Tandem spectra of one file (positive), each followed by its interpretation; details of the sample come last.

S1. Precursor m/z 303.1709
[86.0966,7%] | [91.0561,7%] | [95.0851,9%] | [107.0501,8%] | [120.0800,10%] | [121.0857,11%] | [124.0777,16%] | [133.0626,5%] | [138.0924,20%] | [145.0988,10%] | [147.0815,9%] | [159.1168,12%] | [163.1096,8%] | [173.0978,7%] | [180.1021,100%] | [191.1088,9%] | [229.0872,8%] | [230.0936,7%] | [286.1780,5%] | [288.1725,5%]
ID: Ion formula probably C17H23N2O3+. A better scan would help confirm this. Retention time: 4.4 min.
Peak formulas, by exact mass: 86.0966: C5H12N+; 91.0561: C7H7+; 95.0851: C7H11+; 107.0501: C7H7O+; 120.0800: C8H10N+; 121.0857: C5H13O3+; 133.0626: C4H9N2O3+; 138.0924: C8H12NO+; 145.0988: C6H13N2O2+; 147.0815: C10H11O+; 159.1168: C12H15+; 163.1096: C6H15N2O3+; 173.0978: C12H13O+; 180.1021: C10H14NO2+; 191.1088: C12H15O2+; 229.0872: C14H13O3+

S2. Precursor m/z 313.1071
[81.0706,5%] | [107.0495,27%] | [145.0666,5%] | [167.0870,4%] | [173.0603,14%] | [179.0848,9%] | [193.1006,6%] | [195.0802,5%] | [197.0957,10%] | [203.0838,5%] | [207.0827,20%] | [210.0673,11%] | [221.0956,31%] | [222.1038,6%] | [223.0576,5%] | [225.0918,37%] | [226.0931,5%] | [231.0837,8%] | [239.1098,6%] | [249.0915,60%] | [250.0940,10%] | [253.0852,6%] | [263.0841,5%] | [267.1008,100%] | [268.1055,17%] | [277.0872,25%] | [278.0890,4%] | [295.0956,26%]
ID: Likely formula C18H16O5 ([M+H]+, ion C18H17O5+). Retention time: 4.5 min.
Peak formulas, by exact mass: 81.0706: C6H9+; 107.0495: C7H7O+; 145.0666: C10H9O+; 167.0870: C13H11+; 173.0603: C11H9O2+; 179.0848: C14H11+; 193.1006: C15H13+; 195.0802: C14H11O+; 197.0957: C14H13O+; 203.0838: C16H11+; 207.0827: C15H11O+; 221.0956: C16H13O+; 223.0576: C11H11O5+; 225.0918: C15H13O2+; 249.0915: C17H13O2+; 253.0852: C16H13O3+; 267.1008: C17H15O3+; 277.0872: C18H13O3+; 295.0956: C18H15O4+

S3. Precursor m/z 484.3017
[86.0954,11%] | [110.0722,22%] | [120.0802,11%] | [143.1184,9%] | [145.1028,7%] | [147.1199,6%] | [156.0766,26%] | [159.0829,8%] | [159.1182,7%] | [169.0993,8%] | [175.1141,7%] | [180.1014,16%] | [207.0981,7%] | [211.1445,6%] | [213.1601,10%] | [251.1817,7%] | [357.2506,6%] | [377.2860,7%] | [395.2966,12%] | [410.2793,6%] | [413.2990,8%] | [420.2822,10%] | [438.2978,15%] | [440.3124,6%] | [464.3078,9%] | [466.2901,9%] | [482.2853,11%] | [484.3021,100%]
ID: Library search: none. Ranked ion formulas (unconfirmed): C24H42N3O7+ (87% of fragment height). Top candidate: [M+H]+ of C24H41N3O7. Assuming C24H42N3O7+: fragments: 466.2901 C24H40N3O6+, 440.3124 C23H42N3O5+, 438.2978 C23H40N3O5+, 413.2990 C22H41N2O5+, 251.1817 C19H23+, 213.1601 C11H21N2O2+, 211.1445 C11H19N2O2+, 207.0981 C7H15N2O5+, 180.1014 C10H14NO2+, 169.0993 C13H13+, 159.1182 C12H15+, 156.0766 C6H10N3O2+, 145.1028 C11H13+, 143.1184 C7H15N2O+, 120.0802 C8H10N+, 110.0722 C5H8N3+, 86.0954 C5H12N+. Precursor loses H2O to 466.2901, CO2 to 440.3124, CH2O2 to 438.2978. Retention time: 4.6 min.

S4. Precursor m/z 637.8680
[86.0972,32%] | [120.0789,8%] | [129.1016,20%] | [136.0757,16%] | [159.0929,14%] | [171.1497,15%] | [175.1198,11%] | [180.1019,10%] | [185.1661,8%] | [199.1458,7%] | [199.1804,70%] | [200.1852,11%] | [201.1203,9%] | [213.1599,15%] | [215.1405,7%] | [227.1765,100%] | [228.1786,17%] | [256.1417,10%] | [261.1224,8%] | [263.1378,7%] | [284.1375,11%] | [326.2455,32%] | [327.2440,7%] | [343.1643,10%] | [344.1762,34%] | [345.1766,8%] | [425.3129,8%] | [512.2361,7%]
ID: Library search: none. Formula: undetermined. Low-mass fragments fit 86.0972 C5H12N+. Commonly read as 86.0972 (leucine or isoleucine immonium), though other structures fit. Retention time: 4.6 min.

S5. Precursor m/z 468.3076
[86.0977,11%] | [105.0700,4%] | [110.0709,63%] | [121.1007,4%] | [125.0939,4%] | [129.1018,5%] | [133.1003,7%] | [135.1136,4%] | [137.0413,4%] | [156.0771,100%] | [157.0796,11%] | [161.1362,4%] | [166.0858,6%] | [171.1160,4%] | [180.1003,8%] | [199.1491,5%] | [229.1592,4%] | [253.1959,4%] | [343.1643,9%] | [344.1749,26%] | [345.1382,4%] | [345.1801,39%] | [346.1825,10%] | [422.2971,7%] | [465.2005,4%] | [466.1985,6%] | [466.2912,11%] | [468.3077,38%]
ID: Likely formula C24H41N3O6 ([M+H]+, ion C24H42N3O6+). A better scan would help confirm this. Retention time: 4.7 min.
Structure candidates for C24H41N3O6 [M+H]+, most likely first: CCCCCCCCC1OOC(CCCCCCCC(=O)NC(Cc2cnc[nH]2)C(=O)O)O1 (in silico) 14%; something else 86%
Peak formulas, by exact mass: 86.0977: C5H12N+; 105.0700: C8H9+; 110.0709: C5H8N3+; 129.1018: C6H13N2O+; 133.1003: C10H13+; 156.0771: C6H10N3O2+; 166.0858: C9H12NO2+; 180.1003: C10H14NO2+; 199.1491: C15H19+; 229.1592: C16H21O+; 422.2971: C23H40N3O4+; 468.3077: C24H42N3O6+ precursor

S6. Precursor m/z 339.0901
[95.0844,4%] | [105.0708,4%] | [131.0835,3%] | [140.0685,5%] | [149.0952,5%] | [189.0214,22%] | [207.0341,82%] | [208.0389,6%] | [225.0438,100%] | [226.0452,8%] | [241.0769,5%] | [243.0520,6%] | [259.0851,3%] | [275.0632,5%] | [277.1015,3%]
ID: Likely siloxane background ion. Retention time: 4.8 min.

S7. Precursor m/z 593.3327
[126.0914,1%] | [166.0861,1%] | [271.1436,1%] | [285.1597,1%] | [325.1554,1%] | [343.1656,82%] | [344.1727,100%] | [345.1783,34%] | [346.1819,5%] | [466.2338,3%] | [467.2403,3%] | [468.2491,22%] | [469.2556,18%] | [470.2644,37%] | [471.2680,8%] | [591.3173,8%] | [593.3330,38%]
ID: Likely formula C33H44N4O6 ([M+H]+, ion C33H45N4O6+). Likely class: Tetrapyrroles and derivatives. Retention time: 4.9 min.
Structure candidates for C33H44N4O6 [M+H]+, most likely first: CCC1=C(C)C(=O)NC1CC1=NC(=Cc2[nH]c(CC3NC(=O)C(CC)C3C)c(C)c2CCC(=O)O)C(CCC(=O)O)=C1C (in silico) 12%; CCC=C(C)C(Cc1[nH]c(C=C2N=C(CC3NC(=O)C(C)=C3CC)C(C)=C2CCC(=O)O)c(CCC(=O)O)c1C)NC=O 4%; something else 84%
Peak formulas, by exact mass: 469.2556: C28H37O6+; 593.3330: C33H45N4O6+ precursor

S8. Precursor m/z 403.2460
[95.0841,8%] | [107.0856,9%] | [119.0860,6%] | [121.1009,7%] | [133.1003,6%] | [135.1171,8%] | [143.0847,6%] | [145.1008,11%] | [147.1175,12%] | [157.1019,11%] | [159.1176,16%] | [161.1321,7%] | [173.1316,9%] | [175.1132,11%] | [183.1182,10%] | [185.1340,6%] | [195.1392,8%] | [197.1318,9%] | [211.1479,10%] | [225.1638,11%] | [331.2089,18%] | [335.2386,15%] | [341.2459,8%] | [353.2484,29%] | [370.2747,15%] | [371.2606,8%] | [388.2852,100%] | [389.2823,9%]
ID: Ion formula probably C24H35O5+. Retention time: 5.0 min.

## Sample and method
Organism: Rattus norvegicus
Acquired on: impact
Preparation in this study: Cecal contents weighed and extracted with added solvent in deep-well plate; C18 reversed-phase UHPLC, Bruker maXis Impact, positive mode LC-MS/MS.
Material: cecal content
Method: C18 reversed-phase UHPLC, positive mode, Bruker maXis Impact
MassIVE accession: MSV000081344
